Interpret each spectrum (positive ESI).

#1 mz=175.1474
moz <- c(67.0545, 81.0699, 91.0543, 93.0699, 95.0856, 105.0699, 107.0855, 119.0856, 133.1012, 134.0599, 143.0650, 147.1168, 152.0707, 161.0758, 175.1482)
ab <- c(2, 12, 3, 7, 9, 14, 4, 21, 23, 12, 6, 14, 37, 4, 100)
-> Ion formula C13H19+; adduct and structure open. Observed at 402 s.
Fragment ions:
67.0545 = C5H7+
81.0699 = C6H9+ loss of C7H10
91.0543 = C7H7+ loss of C6H12
93.0699 = C7H9+ loss of C6H10
95.0856 = C7H11+ loss of C6H8
105.0699 = C8H9+ loss of C5H10
107.0855 = C8H11+ loss of C5H8
119.0856 = C9H11+ loss of C4H8
133.1012 = C10H13+ loss of C3H6
147.1168 = C11H15+ loss of C2H4
175.1482 = precursor

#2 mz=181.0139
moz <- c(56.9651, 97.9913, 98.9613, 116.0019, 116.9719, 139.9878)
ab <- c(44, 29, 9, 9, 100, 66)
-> Likely inorganic or metal-containing ion. Observed at 381 s.

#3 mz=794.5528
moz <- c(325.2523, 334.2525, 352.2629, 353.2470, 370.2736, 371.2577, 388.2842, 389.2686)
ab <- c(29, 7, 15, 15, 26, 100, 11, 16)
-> C48H76NO8+; most likely C24H36O4 as [2M+NH4]+. No structure assigned. This ion alone may not settle the call. Observed at 377 s.
Fragment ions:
325.2523 = C23H33O+
334.2525 = C24H32N+
352.2629 = C24H34NO+
353.2470 = C24H33O2+
370.2736 = C24H36NO2+
371.2577 = C24H35O3+
388.2842 = C24H38NO3+
389.2686 = C24H37O4+

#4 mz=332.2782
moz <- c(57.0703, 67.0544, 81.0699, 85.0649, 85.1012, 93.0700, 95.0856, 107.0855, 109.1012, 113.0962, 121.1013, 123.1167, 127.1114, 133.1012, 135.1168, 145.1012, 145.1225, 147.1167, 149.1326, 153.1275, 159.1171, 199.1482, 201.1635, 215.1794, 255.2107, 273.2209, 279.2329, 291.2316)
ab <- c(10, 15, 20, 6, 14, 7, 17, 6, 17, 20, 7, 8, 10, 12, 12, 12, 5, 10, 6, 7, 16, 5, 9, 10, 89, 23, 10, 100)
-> Ion formula C18H38NO4+; adduct and structure open. This scan alone may not settle the call. Some main peaks are unassigned, so the spectrum may be mixed. Observed at 395 s.

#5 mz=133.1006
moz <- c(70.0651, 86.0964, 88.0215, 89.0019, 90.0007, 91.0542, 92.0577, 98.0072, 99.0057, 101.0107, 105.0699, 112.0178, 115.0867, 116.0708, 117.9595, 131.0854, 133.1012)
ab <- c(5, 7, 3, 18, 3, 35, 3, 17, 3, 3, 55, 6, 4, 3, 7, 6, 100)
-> Mass differences fit C2H4 to 105.0699, C3H6 to 91.0542. Fragments with one fitting formula: 131.0854 C10H11+, 105.0699 C8H9+, 91.0542 C7H7+. No formula scored well. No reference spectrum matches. Observed at 401 s.

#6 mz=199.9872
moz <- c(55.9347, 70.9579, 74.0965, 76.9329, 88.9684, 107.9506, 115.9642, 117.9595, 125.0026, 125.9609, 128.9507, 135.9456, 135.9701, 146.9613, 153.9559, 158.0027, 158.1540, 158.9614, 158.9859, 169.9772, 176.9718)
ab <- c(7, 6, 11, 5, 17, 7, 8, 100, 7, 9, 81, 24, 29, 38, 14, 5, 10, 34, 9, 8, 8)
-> Likely inorganic or metal-containing ion. Observed at 395 s.

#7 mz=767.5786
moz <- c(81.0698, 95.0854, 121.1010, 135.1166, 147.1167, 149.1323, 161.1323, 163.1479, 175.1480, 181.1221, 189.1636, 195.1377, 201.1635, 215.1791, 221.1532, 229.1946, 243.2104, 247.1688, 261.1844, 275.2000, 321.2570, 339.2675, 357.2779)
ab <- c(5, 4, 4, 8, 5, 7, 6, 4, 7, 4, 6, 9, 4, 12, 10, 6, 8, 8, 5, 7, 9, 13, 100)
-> [M+H]+ of C48H78O7; a weak lead is CC(CCC(=O)OC1CCC2(C)C(CCC3C2CC(O)C2(C)C(C(C)CCC(=O)O)CCC32)C1)C1CCC2C3CCC4CC(O)CCC4(C)C3CC(O)C12C or something close to it. Class: Steroids and steroid derivatives. Observed at 399 s.
Fragment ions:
81.0698 = C6H9+
95.0854 = C7H11+
121.1010 = C9H13+
135.1166 = C10H15+
147.1167 = C11H15+
149.1323 = C11H17+
161.1323 = C12H17+
163.1479 = C12H19+
175.1480 = C13H19+
181.1221 = C11H17O2+
189.1636 = C14H21+
195.1377 = C12H19O2+
201.1635 = C15H21+
215.1791 = C16H23+
221.1532 = C14H21O2+
229.1946 = C17H25+
243.2104 = C18H27+
247.1688 = C16H23O2+
261.1844 = C17H25O2+
275.2000 = C18H27O2+
321.2570 = C24H33+
339.2675 = C24H35O+
357.2779 = C24H37O2+

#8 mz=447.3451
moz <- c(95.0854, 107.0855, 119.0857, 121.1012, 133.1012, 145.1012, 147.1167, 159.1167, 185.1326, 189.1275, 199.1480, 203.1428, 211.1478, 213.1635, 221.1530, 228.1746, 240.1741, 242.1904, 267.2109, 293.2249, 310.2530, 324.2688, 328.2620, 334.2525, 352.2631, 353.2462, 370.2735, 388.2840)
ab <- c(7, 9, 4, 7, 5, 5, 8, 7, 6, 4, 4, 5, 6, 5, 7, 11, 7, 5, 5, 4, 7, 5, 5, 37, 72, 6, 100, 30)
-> Ion formula probably C28H47O4+. Some main peaks are unassigned, so the spectrum may be mixed. Observed at 378 s.

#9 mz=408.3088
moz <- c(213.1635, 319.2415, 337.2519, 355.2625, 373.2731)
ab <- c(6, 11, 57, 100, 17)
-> [M+NH4]+ of C24H38O4; probably 7alpha-hydroxy-3-oxo-5beta-cholan-24-oate, CC(CCC(=O)O)C1CCC2C3C(O)CC4CC(=O)CCC4(C)C3CCC12C or a near isomer. Class: Steroids and steroid derivatives. Observed at 401 s.
Fragment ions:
213.1635 = C16H21+
319.2415 = C24H31+ loss of H11NO4
337.2519 = C24H33O+ loss of H9NO3
355.2625 = C24H35O2+ loss of 2 H2O + NH3
373.2731 = C24H37O3+ loss of H2O + NH3
Chance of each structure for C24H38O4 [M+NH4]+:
12alpha-hydroxy-3-oxo-5beta-cholan-24-oate, CC(CCC(=O)O)C1CCC2C3CCC4CC(=O)CCC4(C)C3CC(O)C12C 28%
7alpha-hydroxy-3-oxo-5beta-cholan-24-oate, CC(CCC(=O)O)C1CCC2C3C(O)CC4CC(=O)CCC4(C)C3CCC12C 21%
CC(CCC(=O)O)C1CCC2C3CC(=O)C4CC(O)CCC4(C)C3CCC12C 3%
other 48%

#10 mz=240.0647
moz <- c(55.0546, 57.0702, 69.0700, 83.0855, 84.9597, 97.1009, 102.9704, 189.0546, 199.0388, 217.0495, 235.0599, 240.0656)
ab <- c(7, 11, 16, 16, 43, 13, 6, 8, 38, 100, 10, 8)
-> Likely calcium adduct ion: CaC8H14N3O3+. Observed at 393 s.

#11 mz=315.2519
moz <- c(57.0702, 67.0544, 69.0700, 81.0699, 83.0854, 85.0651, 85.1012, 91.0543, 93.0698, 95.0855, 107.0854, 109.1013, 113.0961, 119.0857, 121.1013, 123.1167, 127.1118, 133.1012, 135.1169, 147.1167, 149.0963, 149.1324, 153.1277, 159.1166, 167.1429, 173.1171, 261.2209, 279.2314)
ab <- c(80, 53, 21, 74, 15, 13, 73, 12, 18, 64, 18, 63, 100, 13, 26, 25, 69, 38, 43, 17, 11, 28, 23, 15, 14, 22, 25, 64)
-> Tentatively the lipid FA 18:1;O2 (C18H34O4, [M+H]+). Observed at 394 s.
Fragment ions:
57.0702 = C4H9+
67.0544 = C5H7+
69.0700 = C5H9+
81.0699 = C6H9+
83.0854 = C6H11+
85.0651 = C5H9O+
85.1012 = C6H13+
91.0543 = C7H7+
93.0698 = C7H9+
95.0855 = C7H11+
107.0854 = C8H11+
109.1013 = C8H13+
113.0961 = C7H13O+
119.0857 = C9H11+
121.1013 = C9H13+
123.1167 = C9H15+
127.1118 = C8H15O+
133.1012 = C10H13+
135.1169 = C10H15+
147.1167 = C11H15+
149.0963 = C10H13O+
149.1324 = C11H17+
153.1277 = C10H17O+
159.1166 = C12H15+
167.1429 = C11H19O+
173.1171 = C9H17O3+
261.2209 = C18H29O+ loss of 3 H2O
279.2314 = C18H31O2+ loss of 2 H2O

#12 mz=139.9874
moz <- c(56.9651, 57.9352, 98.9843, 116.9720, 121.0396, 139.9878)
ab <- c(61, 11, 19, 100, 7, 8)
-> Likely inorganic or metal-containing ion. Observed at 393 s.

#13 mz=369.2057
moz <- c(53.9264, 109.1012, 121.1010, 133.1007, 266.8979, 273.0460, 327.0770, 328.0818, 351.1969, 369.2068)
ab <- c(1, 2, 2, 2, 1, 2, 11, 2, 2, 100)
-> Mass differences fit H2O to 351.1969. Fragments with one fitting formula: 133.1007 C10H13+, 121.1010 C9H13+, 109.1012 C8H13+. No formula scored well. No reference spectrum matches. Observed at 383 s.

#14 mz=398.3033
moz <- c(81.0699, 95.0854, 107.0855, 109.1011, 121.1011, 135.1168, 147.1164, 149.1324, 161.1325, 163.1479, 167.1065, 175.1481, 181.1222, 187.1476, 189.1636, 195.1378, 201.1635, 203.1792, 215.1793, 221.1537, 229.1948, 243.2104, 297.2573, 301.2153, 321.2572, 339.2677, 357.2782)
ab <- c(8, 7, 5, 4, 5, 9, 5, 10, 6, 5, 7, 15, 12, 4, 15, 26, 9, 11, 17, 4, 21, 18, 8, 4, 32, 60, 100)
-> Ion formula probably C26H40NO2+. Observed at 400 s.
Fragment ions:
81.0699 = C6H9+
95.0854 = C7H11+
107.0855 = C8H11+
109.1011 = C8H13+
121.1011 = C9H13+
135.1168 = C10H15+
147.1164 = C11H15+
149.1324 = C11H17+
161.1325 = C12H17+
163.1479 = C12H19+
167.1065 = C10H15O2+
175.1481 = C13H19+
181.1222 = C11H17O2+
187.1476 = C14H19+
189.1636 = C14H21+
195.1378 = C12H19O2+
201.1635 = C15H21+
203.1792 = C15H23+
215.1793 = C16H23+
221.1537 = C14H21O2+
229.1948 = C17H25+
243.2104 = C18H27+
297.2573 = C22H33+
301.2153 = C20H29O2+ loss of C6H11N
321.2572 = C24H33+ loss of C2H7NO2
339.2677 = C24H35O+ loss of C2H5NO
357.2782 = C24H37O2+ loss of C2H3N
Chance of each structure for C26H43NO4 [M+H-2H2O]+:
CC(=O)NC1CC2CC(O)CCC2(C)C2CCC3(C)C(C(C)CCC(=O)O)CCC3C12 10%
CC(=O)NC1CCC2(C)C(C1)CC(O)C1C2CCC2(C)C(C(C)CCC(=O)O)CCC12 (in silico) 7%
other 83%

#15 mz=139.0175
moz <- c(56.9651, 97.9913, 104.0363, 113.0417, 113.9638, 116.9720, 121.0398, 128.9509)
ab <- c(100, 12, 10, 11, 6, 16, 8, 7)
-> Likely calcium adduct ion: CaC4H7N2O+. Observed at 388 s.

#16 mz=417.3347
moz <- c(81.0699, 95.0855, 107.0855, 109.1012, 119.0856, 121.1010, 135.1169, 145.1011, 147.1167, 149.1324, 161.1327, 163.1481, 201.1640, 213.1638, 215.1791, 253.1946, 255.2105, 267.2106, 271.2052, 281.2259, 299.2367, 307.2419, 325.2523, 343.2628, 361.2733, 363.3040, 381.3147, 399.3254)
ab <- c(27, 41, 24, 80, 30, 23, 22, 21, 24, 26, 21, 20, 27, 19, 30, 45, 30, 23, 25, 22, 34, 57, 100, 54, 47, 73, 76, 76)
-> Ion formula C27H45O3+; adduct and structure open. Class: Steroids and steroid derivatives. Observed at 392 s.
Fragment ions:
81.0699 = C6H9+
95.0855 = C7H11+
107.0855 = C8H11+
109.1012 = C8H13+
119.0856 = C9H11+
121.1010 = C9H13+
135.1169 = C10H15+
145.1011 = C11H13+
147.1167 = C11H15+
149.1324 = C11H17+
161.1327 = C12H17+
163.1481 = C12H19+
201.1640 = C15H21+
213.1638 = C16H21+
215.1791 = C16H23+
255.2105 = C19H27+
271.2052 = C19H27O+
299.2367 = C21H31O+
343.2628 = C23H35O2+ loss of C4H10O
361.2733 = C23H37O3+ loss of C4H8
363.3040 = C27H39+ loss of 3 H2O
381.3147 = C27H41O+ loss of 2 H2O
399.3254 = C27H43O2+ loss of H2O

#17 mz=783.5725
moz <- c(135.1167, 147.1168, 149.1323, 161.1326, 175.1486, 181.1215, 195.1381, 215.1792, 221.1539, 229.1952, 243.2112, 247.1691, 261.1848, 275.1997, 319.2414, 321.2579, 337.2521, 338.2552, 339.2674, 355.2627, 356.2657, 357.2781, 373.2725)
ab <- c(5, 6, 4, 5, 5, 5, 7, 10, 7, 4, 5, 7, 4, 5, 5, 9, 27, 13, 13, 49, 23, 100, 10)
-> Ion formula probably C48H79O8+. Observed at 402 s.
Fragment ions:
135.1167 = C10H15+
147.1168 = C11H15+
149.1323 = C11H17+
161.1326 = C12H17+
175.1486 = C13H19+
181.1215 = C11H17O2+
195.1381 = C12H19O2+
215.1792 = C16H23+
221.1539 = C14H21O2+
229.1952 = C17H25+
243.2112 = C18H27+
247.1691 = C16H23O2+
261.1848 = C17H25O2+
275.1997 = C18H27O2+
319.2414 = C24H31+
321.2579 = C24H33+
337.2521 = C24H33O+
339.2674 = C24H35O+
355.2627 = C24H35O2+
357.2781 = C24H37O2+
373.2725 = C24H37O3+
Chance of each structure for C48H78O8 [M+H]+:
CC(CCC(=O)O)C1CCC2C3C(O)CC4CC(OC(=O)CCC(C)C5CCC6C7C(O)CC8CC(O)CCC8(C)C7CC(O)C56C)CCC4(C)C3CCC12C 8%
CC(CCC(=O)OC1CCC2(C)C(C1)CC(O)C1C2CC(O)C2(C)C(C(C)CCC(=O)O)CCC12)C1CCC2C3CCC4CC(O)CCC4(C)C3CC(O)C12C 3%
other 89%

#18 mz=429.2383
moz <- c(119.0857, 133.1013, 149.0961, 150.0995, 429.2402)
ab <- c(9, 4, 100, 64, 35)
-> [M+K]+ of C24H38O4; probably 7alpha-hydroxy-3-oxo-5beta-cholan-24-oate, CC(CCC(=O)O)C1CCC2C3C(O)CC4CC(=O)CCC4(C)C3CCC12C or a near isomer. Class: Steroids and steroid derivatives. This ion alone may not settle the call. Observed at 402 s.
Fragment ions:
119.0857 = C9H11+
133.1013 = C10H13+
149.0961 = C10H13O+
429.2402 = precursor

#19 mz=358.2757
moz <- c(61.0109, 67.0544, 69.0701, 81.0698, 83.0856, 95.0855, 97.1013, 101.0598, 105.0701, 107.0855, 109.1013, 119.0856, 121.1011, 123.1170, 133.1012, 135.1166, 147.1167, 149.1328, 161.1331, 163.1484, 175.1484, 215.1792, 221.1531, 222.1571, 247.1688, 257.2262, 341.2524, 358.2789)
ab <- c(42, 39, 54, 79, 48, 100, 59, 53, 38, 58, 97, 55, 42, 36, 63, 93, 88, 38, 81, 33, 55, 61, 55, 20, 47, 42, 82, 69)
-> Tentative formulas, best first: C20H40NO2S+ 0.85. Top candidate: [M+H]+ of C20H39NO2S. Assuming C20H40NO2S+: peaks explained: 257.2262 C19H29+, 175.1484 C13H19+, 163.1484 C12H19+, 161.1331 C12H17+, 149.1328 C11H17+, 147.1167 C11H15+, 135.1166 C10H15+, 133.1012 C10H13+, 123.1170 C9H15+, 121.1011 C9H13+, 119.0856 C9H11+, 109.1013 C8H13+, 107.0855 C8H11+, 105.0701 C8H9+, 101.0598 C5H9O2+, 97.1013 C7H13+, 95.0855 C7H11+, 83.0856 C6H11+, 81.0698 C6H9+, 69.0701 C5H9+, 67.0544 C5H7+, 61.0109 C2H5S+. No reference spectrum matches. Observed at 385 s.

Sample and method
Species: Hyaena hyaena
Acquired on: Q Exactive
Method: LC-MS/MS, Q Exactive, DDA
Material: feces
Extract: 50% methanol
Study: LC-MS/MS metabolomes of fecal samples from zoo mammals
